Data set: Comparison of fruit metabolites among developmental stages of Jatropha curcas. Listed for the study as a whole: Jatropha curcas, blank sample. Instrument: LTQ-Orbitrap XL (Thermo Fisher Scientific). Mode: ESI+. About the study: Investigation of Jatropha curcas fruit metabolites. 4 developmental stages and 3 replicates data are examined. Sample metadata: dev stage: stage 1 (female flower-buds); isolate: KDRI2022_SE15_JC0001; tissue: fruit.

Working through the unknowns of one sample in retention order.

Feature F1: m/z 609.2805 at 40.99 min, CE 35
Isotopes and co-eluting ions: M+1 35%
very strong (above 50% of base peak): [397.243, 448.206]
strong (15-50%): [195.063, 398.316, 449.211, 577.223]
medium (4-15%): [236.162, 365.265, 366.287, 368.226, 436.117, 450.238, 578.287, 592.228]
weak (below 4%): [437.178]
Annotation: Ion formula probably C33H41N2O9+. This scan alone may not settle the call.

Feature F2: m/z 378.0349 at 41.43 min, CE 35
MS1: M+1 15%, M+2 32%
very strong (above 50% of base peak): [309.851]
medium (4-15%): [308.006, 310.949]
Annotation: Likely inorganic or metal-containing ion. This scan alone may not settle the call.

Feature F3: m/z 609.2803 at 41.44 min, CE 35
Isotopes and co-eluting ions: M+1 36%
very strong (above 50% of base peak): [397.229 [C27H29N2O+], 448.231]
strong (15-50%): [195.062 [C5H11N2O6+], 398.221, 449.193, 577.225]
medium (4-15%): [236.079, 365.245, 366.318, 368.226, 436.206, 450.310, 578.301]
weak (below 4%): [174.141, 224.168, 437.238]
Annotation: [M+H]+ of C33H40N2O9; best candidate, uncertain: Reserpine, COC(=O)C1C2CC3c4[nH]c5cc(OC)ccc5c4CCN3CC2CC(OC(=O)c2cc(OC)c(OC)c(OC)c2)C1OC. This scan alone may not settle the call.
Possible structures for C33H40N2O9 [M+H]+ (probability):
- Reserpine, COC(=O)C1C2CC3c4[nH]c5cc(OC)ccc5c4CCN3CC2CC(OC(=O)c2cc(OC)c(OC)c(OC)c2)C1OC (52%)
- Methoserpidine, COC(=O)C1C2CC3c4[nH]c5ccc(OC)cc5c4CCN3CC2CC(OC(=O)c2cc(OC)c(OC)c(OC)c2)C1OC (19%)
- none of these (29%)

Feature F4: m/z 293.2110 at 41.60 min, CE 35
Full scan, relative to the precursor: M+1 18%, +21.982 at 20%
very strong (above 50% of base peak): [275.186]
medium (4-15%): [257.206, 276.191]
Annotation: Ion formula probably C18H29O3+. This scan alone may not settle the call. Some main peaks are unassigned, so the spectrum may be mixed.

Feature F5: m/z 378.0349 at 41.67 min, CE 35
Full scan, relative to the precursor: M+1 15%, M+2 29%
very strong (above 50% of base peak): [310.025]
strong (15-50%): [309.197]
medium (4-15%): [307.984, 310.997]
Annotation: Likely inorganic or metal-containing ion. This scan alone may not settle the call.

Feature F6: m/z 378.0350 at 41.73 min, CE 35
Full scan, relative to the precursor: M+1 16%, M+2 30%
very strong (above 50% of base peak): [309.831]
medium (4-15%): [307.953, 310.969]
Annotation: Likely inorganic or metal-containing ion. This scan alone may not settle the call.

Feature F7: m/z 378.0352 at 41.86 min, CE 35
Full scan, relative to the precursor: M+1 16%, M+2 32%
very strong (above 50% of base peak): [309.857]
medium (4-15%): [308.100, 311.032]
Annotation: Likely inorganic or metal-containing ion. This scan alone may not settle the call.

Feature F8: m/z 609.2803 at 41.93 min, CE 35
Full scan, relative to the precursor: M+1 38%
very strong (above 50% of base peak): [397.196, 448.220]
strong (15-50%): [195.059, 398.227, 449.209, 577.248]
medium (4-15%): [236.138, 365.209, 366.198, 368.162 [C25H22NO2+], 436.228 [C30H30NO2+ loss of C3H11NO7], 450.227, 578.260, 592.147]
weak (below 4%): [336.218, 399.304, 437.120]
Annotation: [M+H]+ of C33H40N2O9; best candidate, uncertain: Reserpine, COC(=O)C1C2CC3c4[nH]c5cc(OC)ccc5c4CCN3CC2CC(OC(=O)c2cc(OC)c(OC)c(OC)c2)C1OC. This scan alone may not settle the call.
Possible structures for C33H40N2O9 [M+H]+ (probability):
- Reserpine, COC(=O)C1C2CC3c4[nH]c5cc(OC)ccc5c4CCN3CC2CC(OC(=O)c2cc(OC)c(OC)c(OC)c2)C1OC (58%)
- Methoserpidine, COC(=O)C1C2CC3c4[nH]c5ccc(OC)cc5c4CCN3CC2CC(OC(=O)c2cc(OC)c(OC)c(OC)c2)C1OC (6%)
- none of these (36%)

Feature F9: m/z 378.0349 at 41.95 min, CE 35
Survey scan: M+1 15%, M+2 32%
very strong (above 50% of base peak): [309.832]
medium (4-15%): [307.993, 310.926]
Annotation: Likely inorganic or metal-containing ion. This scan alone may not settle the call.

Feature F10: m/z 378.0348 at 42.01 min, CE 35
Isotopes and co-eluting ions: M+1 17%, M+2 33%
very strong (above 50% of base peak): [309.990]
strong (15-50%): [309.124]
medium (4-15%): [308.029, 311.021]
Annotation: Likely inorganic or metal-containing ion. This scan alone may not settle the call.

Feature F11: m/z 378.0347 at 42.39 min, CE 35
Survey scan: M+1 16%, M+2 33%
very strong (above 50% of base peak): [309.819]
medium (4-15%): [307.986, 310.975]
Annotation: Likely inorganic or metal-containing ion. This scan alone may not settle the call.

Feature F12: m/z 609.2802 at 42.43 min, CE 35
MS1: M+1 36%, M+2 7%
very strong (above 50% of base peak): [397.187 [C20H29O8+], 448.210 [C27H30NO5+ loss of C6H11NO4]]
strong (15-50%): [195.042 [C8H7N2O4+], 398.241, 449.242 [C27H33N2O4+ loss of C6H8O5], 577.219]
medium (4-15%): [236.131, 365.228, 368.132 [C17H22NO8+], 436.115, 450.205 [C30H28NO3+ loss of C3H13NO6], 578.254]
weak (below 4%): [174.170, 366.312, 437.270, 592.228]
Annotation: [M+H]+ of C33H40N2O9; best candidate, uncertain: Reserpine, COC(=O)C1C2CC3c4[nH]c5cc(OC)ccc5c4CCN3CC2CC(OC(=O)c2cc(OC)c(OC)c(OC)c2)C1OC. This scan alone may not settle the call.
Possible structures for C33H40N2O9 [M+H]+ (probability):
- Reserpine, COC(=O)C1C2CC3c4[nH]c5cc(OC)ccc5c4CCN3CC2CC(OC(=O)c2cc(OC)c(OC)c(OC)c2)C1OC (58%)
- Methoserpidine, COC(=O)C1C2CC3c4[nH]c5ccc(OC)cc5c4CCN3CC2CC(OC(=O)c2cc(OC)c(OC)c(OC)c2)C1OC (3%)
- none of these (39%)

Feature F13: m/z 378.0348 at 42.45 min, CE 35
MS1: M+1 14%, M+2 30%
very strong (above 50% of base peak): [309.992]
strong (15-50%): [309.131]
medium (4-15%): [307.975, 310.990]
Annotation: Likely inorganic or metal-containing ion. This scan alone may not settle the call.

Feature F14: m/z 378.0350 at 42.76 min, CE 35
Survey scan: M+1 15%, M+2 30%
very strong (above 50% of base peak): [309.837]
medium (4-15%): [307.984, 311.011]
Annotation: Likely inorganic or metal-containing ion. This scan alone may not settle the call.

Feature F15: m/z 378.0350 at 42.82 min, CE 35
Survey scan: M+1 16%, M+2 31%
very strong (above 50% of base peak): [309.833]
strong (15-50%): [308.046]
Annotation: Likely inorganic or metal-containing ion. This scan alone may not settle the call.

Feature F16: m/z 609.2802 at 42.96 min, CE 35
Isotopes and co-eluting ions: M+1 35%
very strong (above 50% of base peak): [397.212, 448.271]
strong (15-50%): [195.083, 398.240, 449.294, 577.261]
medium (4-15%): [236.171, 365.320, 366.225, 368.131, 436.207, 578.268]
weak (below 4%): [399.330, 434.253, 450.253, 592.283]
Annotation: Ion formula probably C33H41N2O9+.
